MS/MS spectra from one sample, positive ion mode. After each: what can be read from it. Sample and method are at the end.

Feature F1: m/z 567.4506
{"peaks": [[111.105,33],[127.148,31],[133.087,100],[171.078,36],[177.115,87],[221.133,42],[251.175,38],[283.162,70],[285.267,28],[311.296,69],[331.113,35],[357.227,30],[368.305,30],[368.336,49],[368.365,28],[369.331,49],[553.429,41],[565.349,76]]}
By mass alone: 127.148 C9H19+. Retention 7.3 min.

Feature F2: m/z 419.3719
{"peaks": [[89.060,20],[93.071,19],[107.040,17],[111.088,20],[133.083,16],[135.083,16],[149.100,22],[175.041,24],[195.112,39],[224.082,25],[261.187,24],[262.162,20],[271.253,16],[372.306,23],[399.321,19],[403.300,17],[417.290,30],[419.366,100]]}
By mass alone: 93.071 C7H9+, 89.060 C4H9O2+. Retention 8.0 min.

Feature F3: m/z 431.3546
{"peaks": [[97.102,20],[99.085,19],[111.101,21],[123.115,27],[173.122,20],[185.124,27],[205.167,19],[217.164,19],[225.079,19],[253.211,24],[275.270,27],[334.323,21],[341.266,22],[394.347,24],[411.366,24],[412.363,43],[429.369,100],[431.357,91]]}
By mass alone: 97.102 C7H13+. Retention 7.4 min.

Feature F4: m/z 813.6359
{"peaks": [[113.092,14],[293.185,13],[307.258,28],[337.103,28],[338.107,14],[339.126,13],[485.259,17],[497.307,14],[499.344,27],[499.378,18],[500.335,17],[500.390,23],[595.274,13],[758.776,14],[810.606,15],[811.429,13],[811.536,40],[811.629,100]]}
Tentative composition C42H89N2O12+. Another ion of the same compound would help confirm this. Retention 9.1 min.

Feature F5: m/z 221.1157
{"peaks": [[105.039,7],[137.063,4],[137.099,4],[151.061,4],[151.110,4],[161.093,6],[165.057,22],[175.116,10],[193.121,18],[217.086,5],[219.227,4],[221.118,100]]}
Tentative composition C13H17O3+. The call may need more than this one scan. Retention 5.7 min.

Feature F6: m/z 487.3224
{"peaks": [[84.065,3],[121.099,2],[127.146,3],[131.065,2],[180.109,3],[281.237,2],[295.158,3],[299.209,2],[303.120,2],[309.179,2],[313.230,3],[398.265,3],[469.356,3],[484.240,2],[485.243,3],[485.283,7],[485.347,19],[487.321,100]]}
Tentative composition C24H48NaO8+. Another ion of the same compound would help confirm this. Retention 6.3 min.

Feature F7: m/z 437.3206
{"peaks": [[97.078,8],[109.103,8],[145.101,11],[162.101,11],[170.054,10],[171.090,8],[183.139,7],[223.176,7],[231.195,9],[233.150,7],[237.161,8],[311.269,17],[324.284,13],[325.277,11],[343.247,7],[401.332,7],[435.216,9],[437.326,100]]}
By mass alone: 109.103 C8H13+, 97.078 C5H9N2+. Retention 7.8 min.

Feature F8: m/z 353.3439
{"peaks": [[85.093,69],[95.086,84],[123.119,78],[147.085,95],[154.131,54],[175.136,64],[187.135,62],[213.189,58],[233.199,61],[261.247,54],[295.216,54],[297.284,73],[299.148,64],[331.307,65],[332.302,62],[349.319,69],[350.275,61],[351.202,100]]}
Neutral losses: C4H8 to 297.284. Retention 7.9 min.

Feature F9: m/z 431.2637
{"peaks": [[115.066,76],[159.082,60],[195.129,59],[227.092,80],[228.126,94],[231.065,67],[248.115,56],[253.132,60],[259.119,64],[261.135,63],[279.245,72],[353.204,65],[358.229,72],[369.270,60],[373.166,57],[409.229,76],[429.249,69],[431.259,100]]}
Tentative composition C20H40NaO8+. Another ion of the same compound would help confirm this. Much of the strong signal is not assigned to this ion. Retention 4.9 min.

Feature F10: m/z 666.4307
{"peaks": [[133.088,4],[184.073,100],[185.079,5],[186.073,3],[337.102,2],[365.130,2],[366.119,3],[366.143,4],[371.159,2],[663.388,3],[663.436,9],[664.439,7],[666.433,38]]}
C33H65NO10P+; most likely C33H64NO10P as [M+H]+. No structure assigned. (p = 0.87). Retention 6.4 min.
Fragment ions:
- 666.433 C33H65NO10P+ precursor
- 184.073 C5H15NO4P+
- 133.088 C6H13O3+

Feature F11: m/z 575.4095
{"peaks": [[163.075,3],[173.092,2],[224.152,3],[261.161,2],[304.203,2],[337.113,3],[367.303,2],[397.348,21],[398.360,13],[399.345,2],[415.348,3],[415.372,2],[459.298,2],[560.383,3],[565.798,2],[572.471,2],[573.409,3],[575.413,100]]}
C29H60NaO9+; most likely C29H60O9 as [M+Na]+. No structure assigned. Another ion of the same compound would help confirm this. (p = 0.84). Retention 6.9 min.
Fragment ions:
- 459.298 C22H44NaO8+ (C7H16O lost)
- 399.345 C24H47O4+ (C5H13NaO5 lost)
- 163.075 C10H11O2+

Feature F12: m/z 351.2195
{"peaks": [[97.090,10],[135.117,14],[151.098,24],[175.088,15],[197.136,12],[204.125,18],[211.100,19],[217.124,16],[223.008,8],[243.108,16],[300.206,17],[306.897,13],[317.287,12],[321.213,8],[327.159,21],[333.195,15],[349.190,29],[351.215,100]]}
Tentative composition C20H31O5+. A better scan would help confirm this. Retention 5.0 min.

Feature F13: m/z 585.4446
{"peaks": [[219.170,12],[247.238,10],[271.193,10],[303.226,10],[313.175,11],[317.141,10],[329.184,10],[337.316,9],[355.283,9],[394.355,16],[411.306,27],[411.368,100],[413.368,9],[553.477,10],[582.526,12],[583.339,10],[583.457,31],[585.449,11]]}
Tentative composition C35H62NaO5+. Another ion of the same compound would help confirm this. Much of the strong signal is not assigned to this ion. Retention 9.0 min.

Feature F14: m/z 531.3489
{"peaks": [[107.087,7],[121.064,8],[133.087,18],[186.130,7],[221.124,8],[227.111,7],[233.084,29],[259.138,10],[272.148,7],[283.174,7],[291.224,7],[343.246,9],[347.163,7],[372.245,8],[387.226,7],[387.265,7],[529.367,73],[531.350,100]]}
The ion is C26H52NaO9+. Another ion of the same compound would help confirm this. Retention 6.3 min.

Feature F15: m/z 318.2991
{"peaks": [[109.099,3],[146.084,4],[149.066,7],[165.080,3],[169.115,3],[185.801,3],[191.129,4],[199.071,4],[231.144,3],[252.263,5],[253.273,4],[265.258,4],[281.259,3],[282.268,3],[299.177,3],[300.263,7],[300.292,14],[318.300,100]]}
Tentative composition C18H40NO3+. Retention 5.3 min.

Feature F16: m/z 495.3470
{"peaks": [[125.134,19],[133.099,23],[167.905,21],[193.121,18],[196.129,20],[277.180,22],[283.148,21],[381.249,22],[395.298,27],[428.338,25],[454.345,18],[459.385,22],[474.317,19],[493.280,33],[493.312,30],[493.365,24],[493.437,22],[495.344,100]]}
By mass alone: 125.134 C9H17+. Retention 7.9 min.

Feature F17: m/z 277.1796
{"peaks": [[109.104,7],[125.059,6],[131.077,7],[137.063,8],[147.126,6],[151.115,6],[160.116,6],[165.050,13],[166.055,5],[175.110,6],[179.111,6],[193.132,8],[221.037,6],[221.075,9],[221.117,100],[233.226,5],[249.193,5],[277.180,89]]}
Tentative composition C17H25O3+. (p = 0.81). Retention 5.7 min.
Fragment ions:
- 277.180 C17H25O3+ precursor
- 221.117 C13H17O3+ (C4H8 lost)
- 175.110 C12H15O+ (C5H10O2 lost)
- 125.059 C7H9O2+ (C10H16O lost)

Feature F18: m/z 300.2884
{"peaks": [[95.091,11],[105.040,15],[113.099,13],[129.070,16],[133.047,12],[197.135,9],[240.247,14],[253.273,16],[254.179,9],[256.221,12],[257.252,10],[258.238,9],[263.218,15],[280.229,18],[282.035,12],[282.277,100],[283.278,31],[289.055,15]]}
The ion is C18H38NO2+. Much of the strong signal is not assigned to this ion. Retention 5.5 min.

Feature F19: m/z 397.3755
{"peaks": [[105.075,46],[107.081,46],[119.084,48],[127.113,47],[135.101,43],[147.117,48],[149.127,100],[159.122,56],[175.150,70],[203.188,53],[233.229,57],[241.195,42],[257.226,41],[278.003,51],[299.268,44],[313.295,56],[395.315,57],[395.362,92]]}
By mass alone: 149.127 C6H17N2O2+, 147.117 C11H15+, 135.101 C6H15O3+, 127.113 C8H15O+. Retention 8.3 min.

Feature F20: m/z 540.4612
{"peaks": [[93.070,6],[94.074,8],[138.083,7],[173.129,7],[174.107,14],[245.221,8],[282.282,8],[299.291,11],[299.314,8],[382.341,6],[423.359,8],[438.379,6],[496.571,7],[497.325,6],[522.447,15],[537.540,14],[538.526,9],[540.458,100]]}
Tentative composition C32H62NO5+. Retention 8.5 min.

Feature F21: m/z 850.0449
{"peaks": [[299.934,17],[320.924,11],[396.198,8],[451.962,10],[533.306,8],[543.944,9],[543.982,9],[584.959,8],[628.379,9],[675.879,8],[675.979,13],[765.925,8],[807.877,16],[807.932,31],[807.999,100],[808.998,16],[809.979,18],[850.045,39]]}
Neutral losses: C3H6 to 807.999. Retention 4.6 min.

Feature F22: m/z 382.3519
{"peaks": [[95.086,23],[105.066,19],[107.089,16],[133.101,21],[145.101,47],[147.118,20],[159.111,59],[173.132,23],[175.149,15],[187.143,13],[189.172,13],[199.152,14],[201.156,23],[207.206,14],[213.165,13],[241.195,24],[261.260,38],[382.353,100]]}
Unassigned. Retention 6.9 min.

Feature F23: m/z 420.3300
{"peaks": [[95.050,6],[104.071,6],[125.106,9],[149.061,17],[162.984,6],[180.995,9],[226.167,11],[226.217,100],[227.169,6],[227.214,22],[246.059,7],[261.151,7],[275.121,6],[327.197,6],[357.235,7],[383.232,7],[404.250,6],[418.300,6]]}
[M+H]+ of C22H45NO6; a weak lead is CCCCCCCCCCCC(=O)NCCOCCOCCOCCOCCO or something close to it. A better scan would help confirm this. (p = 0.65). Retention 5.4 min.
Fragment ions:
- 226.217 C14H28NO+ (C8H18O5 lost)
- 149.061 C9H9O2+
- 104.071 C4H10NO2+
- 95.050 C6H7O+
Chance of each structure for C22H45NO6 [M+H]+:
- CCCCCCCCCCCC(=O)NCCOCCOCCOCCOCCO (0.65)
- something else (0.35)

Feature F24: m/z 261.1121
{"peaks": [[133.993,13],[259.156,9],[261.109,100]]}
The ion is C13H18NaO4+. Another ion of the same compound would help confirm this. Retention 7.4 min.

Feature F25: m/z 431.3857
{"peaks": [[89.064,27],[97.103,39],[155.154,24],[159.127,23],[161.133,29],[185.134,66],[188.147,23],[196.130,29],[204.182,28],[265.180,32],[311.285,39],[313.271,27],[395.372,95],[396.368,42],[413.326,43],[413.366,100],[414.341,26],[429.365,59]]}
Tentative composition C29H51O2+. Another ion of the same compound would help confirm this. Much of the strong signal is not assigned to this ion. Retention 6.8 min.

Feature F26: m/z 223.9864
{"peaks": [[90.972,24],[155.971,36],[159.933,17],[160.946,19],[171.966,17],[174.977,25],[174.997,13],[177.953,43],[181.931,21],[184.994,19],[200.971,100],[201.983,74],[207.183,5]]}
Likely inorganic or metal-containing ion. A better scan would help confirm this. (p = 0.75). Retention 9.9 min.

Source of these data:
Source: Homo sapiens
Instrument: maXis
Sample: method: reverse phase C18, positive ESI, maXis II; extract: 80% methanol; clinical group: deceased; material: skin swab; treatment: decomposition of donor body outdoors
Study: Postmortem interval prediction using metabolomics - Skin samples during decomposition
